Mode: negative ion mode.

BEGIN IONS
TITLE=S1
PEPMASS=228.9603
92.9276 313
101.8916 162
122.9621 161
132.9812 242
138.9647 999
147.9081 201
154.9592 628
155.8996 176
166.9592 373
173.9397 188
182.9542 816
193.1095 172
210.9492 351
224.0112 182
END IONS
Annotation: Reads as inorganic or metal-containing ion. Estimated probability 0.80. Retention time: 763 s. CE 35.

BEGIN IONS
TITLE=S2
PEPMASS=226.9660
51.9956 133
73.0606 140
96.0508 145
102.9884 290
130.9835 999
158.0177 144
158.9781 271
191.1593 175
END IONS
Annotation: Reads as inorganic or metal-containing ion. Estimated probability 0.80. Retention time: 763 s. CE 35.

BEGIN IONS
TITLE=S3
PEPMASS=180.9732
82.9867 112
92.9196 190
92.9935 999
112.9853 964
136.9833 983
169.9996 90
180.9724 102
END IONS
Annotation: Reads as inorganic or metal-containing ion. Estimated probability 0.80. Retention time: 764 s. CE 35.

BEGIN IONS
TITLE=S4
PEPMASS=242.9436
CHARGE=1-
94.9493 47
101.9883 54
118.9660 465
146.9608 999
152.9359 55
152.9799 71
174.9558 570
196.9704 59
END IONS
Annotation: Reads as inorganic or metal-containing ion. This scan alone may not settle the call. Estimated probability 0.78. Retention time: 764 s. CE 35.

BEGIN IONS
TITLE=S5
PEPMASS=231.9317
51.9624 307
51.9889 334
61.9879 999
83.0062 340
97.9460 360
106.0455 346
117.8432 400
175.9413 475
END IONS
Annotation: Reads as inorganic or metal-containing ion. Estimated probability 0.65. Retention time: 764 s. CE 35.

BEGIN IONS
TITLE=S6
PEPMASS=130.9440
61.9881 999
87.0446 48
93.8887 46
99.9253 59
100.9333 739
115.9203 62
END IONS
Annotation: Reads as inorganic or metal-containing ion. Estimated probability 0.80. The spectrum may be mixed. Retention time: 765 s. CE 35.

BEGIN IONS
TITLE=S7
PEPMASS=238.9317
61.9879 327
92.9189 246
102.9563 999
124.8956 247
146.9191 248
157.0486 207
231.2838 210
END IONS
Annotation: Reads as inorganic or metal-containing ion. Estimated probability 0.65. Retention time: 765 s. CE 35.

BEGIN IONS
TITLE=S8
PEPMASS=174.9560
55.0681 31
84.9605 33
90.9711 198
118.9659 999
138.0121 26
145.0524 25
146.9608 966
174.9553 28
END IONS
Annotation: Reads as calcium adduct ion (CaC3H3O6-). Estimated probability 0.89. Retention time: 766 s. CE 35.

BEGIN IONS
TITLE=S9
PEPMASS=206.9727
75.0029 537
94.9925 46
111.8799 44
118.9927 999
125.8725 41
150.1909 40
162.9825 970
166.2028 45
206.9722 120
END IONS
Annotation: Reads as inorganic or metal-containing ion. This scan alone may not settle the call. Estimated probability 0.78. Retention time: 766 s. CE 35.

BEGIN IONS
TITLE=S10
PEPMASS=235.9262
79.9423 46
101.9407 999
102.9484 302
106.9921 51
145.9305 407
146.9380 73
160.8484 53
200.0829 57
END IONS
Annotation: Reads as inorganic or metal-containing ion. Estimated probability 0.80. Retention time: 766 s. CE 35.

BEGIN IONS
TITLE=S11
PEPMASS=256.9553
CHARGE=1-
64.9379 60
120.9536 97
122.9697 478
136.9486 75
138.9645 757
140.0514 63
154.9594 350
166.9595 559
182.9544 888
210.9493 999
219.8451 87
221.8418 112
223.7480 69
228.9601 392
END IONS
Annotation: Reads as inorganic or metal-containing ion. Estimated probability 0.80. Retention time: 766 s. CE 35.

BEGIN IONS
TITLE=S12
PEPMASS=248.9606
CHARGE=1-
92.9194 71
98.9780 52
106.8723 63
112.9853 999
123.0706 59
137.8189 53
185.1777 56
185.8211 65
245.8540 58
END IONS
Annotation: Reads as inorganic or metal-containing ion. Estimated probability 0.65. Retention time: 766 s. CE 35.

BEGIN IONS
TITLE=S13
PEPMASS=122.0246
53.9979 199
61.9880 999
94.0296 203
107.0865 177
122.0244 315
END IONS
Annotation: Best ion formula, uncertain: C6H4NO2-. This scan alone may not settle the call. Much of the strong signal is not assigned to this ion. Retention time: 766 s. CE 35.

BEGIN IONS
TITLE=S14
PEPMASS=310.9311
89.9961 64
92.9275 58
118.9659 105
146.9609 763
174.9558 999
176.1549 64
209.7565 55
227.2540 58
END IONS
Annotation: Reads as inorganic or metal-containing ion. Estimated probability 0.80. Retention time: 766 s. CE 35.

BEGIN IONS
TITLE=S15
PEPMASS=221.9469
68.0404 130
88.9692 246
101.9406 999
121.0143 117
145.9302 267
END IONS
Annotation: Reads as inorganic or metal-containing ion. Estimated probability 0.65. Retention time: 766 s. CE 35.

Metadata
Species: Vibrio cholerae
Acquired on: Thermo Fusion Orbitrap
Study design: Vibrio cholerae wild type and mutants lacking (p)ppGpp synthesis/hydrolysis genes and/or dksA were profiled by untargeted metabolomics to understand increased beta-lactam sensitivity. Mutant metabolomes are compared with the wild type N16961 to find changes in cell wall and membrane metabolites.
Material: bacterial cells
Strain: N16961 background
Method: rp neg
Run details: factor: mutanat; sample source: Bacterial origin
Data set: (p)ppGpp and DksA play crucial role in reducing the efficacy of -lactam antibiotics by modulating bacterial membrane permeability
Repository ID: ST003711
